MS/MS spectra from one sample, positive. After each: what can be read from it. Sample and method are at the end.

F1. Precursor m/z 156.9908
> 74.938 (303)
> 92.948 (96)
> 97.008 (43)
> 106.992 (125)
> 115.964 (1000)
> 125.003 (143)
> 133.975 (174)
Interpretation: Reads as inorganic or metal-containing ion. This scan alone may not settle the call. Retention time: 6.2 min.

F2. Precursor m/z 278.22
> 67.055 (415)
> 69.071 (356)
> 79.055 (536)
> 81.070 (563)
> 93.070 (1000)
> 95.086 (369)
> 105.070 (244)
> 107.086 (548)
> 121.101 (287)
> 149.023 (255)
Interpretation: Tentative composition C18H29O2+. The selected precursor is its M+1 isotope peak. Retention time: 6.0 min.

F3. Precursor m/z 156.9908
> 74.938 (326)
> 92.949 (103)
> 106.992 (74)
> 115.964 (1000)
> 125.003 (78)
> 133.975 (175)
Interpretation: Reads as inorganic or metal-containing ion. Retention time: 6.4 min.

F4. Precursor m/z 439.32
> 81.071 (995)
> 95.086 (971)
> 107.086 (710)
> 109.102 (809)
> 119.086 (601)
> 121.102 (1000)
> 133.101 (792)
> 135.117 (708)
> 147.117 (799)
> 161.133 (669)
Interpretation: Low-mass fragments fit 119.086 C9H11+, 109.102 C8H13+, 107.086 C8H11+, 95.086 C7H11+, 81.071 C6H9+. Retention time: 6.1 min.

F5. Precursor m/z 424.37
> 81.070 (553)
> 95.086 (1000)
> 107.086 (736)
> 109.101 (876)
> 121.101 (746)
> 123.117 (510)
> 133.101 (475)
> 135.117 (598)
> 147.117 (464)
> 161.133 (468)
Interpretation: Low-mass fragments fit 109.101 C8H13+, 107.086 C8H11+, 95.086 C7H11+, 81.070 C6H9+. Retention time: 6.3 min.

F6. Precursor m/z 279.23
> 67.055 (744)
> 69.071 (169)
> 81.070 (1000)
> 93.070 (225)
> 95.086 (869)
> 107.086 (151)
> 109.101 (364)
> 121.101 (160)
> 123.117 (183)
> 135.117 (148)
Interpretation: Low-mass fragments fit 69.071 C5H9+, 67.055 C5H7+. Retention time: 6.0 min.

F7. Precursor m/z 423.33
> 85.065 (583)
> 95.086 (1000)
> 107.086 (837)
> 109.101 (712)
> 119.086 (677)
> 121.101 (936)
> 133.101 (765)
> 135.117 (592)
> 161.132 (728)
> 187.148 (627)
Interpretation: Low-mass fragments fit 119.086 C9H11+, 109.101 C8H13+, 107.086 C8H11+, 95.086 C7H11+, 85.065 C5H9O+. Retention time: 6.0 min.

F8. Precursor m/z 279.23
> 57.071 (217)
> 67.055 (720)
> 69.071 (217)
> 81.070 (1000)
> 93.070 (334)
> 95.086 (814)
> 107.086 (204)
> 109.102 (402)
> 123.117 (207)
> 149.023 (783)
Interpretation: Low-mass fragments fit 69.071 C5H9+, 67.055 C5H7+. Retention time: 6.1 min.

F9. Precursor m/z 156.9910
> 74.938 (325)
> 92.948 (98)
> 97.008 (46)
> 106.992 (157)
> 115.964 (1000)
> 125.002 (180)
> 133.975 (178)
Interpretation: Reads as inorganic or metal-containing ion. This scan alone may not settle the call. Retention time: 6.1 min.

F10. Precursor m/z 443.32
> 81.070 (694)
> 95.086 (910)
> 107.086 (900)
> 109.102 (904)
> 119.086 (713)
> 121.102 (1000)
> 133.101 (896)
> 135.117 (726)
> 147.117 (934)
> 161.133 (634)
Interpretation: Tentative composition C24H44NO6+. The selected precursor is its M+1 isotope peak. Retention time: 6.2 min.

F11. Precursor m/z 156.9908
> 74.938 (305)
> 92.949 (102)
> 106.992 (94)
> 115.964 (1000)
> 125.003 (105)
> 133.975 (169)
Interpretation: Reads as inorganic or metal-containing ion. This scan alone may not settle the call. Retention time: 6.3 min.

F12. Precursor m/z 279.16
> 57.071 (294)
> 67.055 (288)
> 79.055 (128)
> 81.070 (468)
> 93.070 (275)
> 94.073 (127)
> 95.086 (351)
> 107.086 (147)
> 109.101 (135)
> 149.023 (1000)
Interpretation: Low-mass fragments fit 109.101 C8H13+, 107.086 C8H11+, 95.086 C7H11+, 93.070 C7H9+, 81.070 C6H9+, 79.055 C6H7+, 67.055 C5H7+. Retention time: 6.0 min.

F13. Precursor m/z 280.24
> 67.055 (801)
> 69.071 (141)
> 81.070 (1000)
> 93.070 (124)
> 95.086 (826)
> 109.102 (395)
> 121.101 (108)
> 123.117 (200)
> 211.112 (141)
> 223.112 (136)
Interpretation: Low-mass fragments fit 109.102 C8H13+, 95.086 C7H11+, 93.070 C7H9+, 81.070 C6H9+, 69.071 C5H9+, 67.055 C5H7+. Retention time: 6.1 min.

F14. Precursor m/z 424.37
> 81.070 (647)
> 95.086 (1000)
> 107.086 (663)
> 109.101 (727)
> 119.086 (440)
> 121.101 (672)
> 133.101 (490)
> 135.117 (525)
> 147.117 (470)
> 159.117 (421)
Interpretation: Low-mass fragments fit 119.086 C9H11+, 109.101 C8H13+, 107.086 C8H11+, 95.086 C7H11+, 81.070 C6H9+. Retention time: 6.3 min.

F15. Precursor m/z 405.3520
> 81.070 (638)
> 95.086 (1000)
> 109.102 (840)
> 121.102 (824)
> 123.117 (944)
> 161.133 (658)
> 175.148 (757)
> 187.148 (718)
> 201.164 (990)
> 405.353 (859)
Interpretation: Low-mass fragments fit 109.102 C8H13+, 95.086 C7H11+, 81.070 C6H9+. Retention time: 6.0 min.

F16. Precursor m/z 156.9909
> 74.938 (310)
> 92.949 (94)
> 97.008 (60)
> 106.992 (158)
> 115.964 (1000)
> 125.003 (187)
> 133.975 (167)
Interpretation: Reads as inorganic or metal-containing ion. This scan alone may not settle the call. Retention time: 6.1 min.

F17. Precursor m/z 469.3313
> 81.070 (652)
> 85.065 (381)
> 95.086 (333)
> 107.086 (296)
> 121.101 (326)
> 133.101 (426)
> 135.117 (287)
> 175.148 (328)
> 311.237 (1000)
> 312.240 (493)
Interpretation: Low-mass fragments fit 107.086 C8H11+, 95.086 C7H11+, 85.065 C5H9O+, 81.070 C6H9+. Retention time: 6.4 min.

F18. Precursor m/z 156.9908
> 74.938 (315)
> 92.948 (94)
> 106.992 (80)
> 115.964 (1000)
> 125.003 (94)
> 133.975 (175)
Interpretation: Reads as inorganic or metal-containing ion. Retention time: 6.4 min.

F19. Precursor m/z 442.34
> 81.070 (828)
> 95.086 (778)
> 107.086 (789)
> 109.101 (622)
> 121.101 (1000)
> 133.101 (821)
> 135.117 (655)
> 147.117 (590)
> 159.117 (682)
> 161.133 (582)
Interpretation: Ion formula C29H45O3+; adduct and structure open. The selected precursor is its M+1 isotope peak. Retention time: 6.3 min.

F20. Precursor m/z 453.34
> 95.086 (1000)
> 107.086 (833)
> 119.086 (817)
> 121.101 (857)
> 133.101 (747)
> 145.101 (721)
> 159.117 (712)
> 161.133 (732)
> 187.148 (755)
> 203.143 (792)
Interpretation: Low-mass fragments fit 119.086 C9H11+, 107.086 C8H11+, 95.086 C7H11+. Retention time: 6.4 min.

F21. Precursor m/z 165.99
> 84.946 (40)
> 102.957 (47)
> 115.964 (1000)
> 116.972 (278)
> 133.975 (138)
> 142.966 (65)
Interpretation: Reads as inorganic or metal-containing ion. Retention time: 6.3 min.

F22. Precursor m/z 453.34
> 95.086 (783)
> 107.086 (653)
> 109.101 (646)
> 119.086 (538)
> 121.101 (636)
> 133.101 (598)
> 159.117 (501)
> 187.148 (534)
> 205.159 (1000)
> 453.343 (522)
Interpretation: Low-mass fragments fit 119.086 C9H11+, 109.101 C8H13+, 107.086 C8H11+, 95.086 C7H11+. Retention time: 6.3 min.

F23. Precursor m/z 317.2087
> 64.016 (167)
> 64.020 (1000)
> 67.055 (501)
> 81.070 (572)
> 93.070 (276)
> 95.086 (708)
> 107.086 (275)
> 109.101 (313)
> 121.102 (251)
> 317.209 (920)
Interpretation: Low-mass fragments fit 109.101 C8H13+, 107.086 C8H11+, 95.086 C7H11+, 93.070 C7H9+, 81.070 C6H9+, 67.055 C5H7+. Retention time: 6.0 min.

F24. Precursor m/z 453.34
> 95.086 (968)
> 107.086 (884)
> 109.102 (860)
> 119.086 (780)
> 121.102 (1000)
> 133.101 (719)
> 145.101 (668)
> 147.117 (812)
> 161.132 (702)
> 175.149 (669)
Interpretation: Low-mass fragments fit 119.086 C9H11+, 109.102 C8H13+, 107.086 C8H11+, 95.086 C7H11+. Retention time: 6.2 min.

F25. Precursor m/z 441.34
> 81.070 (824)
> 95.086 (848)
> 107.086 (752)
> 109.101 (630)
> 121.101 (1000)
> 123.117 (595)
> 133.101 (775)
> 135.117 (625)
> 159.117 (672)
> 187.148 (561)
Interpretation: Low-mass fragments fit 109.101 C8H13+, 107.086 C8H11+, 95.086 C7H11+, 81.070 C6H9+. Retention time: 6.2 min.

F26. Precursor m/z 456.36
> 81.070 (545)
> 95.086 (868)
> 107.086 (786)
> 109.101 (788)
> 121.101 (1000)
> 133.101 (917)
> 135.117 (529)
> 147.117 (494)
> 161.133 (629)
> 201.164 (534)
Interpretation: Low-mass fragments fit 109.101 C8H13+, 107.086 C8H11+, 95.086 C7H11+, 81.070 C6H9+. Retention time: 6.2 min.

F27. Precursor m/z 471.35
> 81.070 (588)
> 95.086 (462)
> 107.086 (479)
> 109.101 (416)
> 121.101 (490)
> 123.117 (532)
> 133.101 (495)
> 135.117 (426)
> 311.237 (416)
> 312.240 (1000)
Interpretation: Low-mass fragments fit 109.101 C8H13+, 107.086 C8H11+, 95.086 C7H11+, 81.070 C6H9+. Retention time: 6.4 min.

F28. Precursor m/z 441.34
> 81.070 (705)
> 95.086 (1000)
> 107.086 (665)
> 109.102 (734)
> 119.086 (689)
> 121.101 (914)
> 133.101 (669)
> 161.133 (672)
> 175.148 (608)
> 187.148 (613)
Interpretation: Low-mass fragments fit 119.086 C9H11+, 109.102 C8H13+, 107.086 C8H11+, 95.086 C7H11+, 81.070 C6H9+. Retention time: 6.2 min.

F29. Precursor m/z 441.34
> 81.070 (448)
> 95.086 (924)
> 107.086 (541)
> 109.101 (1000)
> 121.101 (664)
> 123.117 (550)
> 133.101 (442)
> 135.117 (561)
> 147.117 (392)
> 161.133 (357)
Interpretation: Low-mass fragments fit 109.101 C8H13+, 107.086 C8H11+, 95.086 C7H11+, 81.070 C6H9+. Retention time: 6.3 min.

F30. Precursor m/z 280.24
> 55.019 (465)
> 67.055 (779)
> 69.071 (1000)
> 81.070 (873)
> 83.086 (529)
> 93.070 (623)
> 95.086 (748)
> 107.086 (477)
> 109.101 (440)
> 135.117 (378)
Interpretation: Low-mass fragments fit 109.101 C8H13+, 107.086 C8H11+, 95.086 C7H11+, 93.070 C7H9+, 83.086 C6H11+, 81.070 C6H9+, 69.071 C5H9+, 67.055 C5H7+. Retention time: 6.3 min.

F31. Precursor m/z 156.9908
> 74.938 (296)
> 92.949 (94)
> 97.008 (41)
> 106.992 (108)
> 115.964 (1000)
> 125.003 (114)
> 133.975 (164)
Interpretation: Reads as inorganic or metal-containing ion. This scan alone may not settle the call. Retention time: 6.3 min.

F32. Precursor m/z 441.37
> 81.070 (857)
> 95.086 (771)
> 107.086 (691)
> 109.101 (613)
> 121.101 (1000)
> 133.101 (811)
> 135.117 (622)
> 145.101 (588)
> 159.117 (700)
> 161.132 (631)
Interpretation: Low-mass fragments fit 109.101 C8H13+, 107.086 C8H11+, 95.086 C7H11+, 81.070 C6H9+. Retention time: 6.3 min.

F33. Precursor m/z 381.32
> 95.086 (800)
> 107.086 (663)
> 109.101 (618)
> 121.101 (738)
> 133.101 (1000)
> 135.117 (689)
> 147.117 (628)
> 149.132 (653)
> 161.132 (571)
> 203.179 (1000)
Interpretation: Low-mass fragments fit 109.101 C8H13+, 107.086 C8H11+, 95.086 C7H11+. Retention time: 6.2 min.

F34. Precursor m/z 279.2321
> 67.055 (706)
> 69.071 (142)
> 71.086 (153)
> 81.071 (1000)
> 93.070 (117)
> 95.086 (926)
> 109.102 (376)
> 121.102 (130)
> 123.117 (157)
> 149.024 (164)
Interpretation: Low-mass fragments fit 109.102 C8H13+, 95.086 C7H11+, 93.070 C7H9+, 81.071 C6H9+, 71.086 C5H11+, 69.071 C5H9+. Retention time: 6.1 min.

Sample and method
Organism or sample type: Euphorbiaceae
Mass spectrometer: Q-Exactive Plus
Preparation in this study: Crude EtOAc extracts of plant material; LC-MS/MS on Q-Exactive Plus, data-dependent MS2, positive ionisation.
Setting: New Caledonia
Material: plant crude extract
Method: Q-Exactive Plus, ddMS2, positive mode
Extract: ethyl acetate
Dataset: New Caledonian Euphorbiaceae part2
Repository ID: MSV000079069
